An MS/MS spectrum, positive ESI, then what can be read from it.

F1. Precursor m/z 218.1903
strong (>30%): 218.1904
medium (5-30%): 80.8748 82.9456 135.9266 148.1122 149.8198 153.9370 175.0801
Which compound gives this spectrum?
Tentative composition C15H24N+. A better scan would help confirm this. Eluted at 7.3 min.

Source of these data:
Species: Rattus
MS platform: Q Exactive
Preparation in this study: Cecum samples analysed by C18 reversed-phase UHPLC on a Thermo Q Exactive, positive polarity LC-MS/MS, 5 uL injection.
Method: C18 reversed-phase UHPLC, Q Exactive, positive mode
Material: cecum
Project: SEED - Rat Cecum
Tags: SEED, CMI, rat, cecum
MassIVE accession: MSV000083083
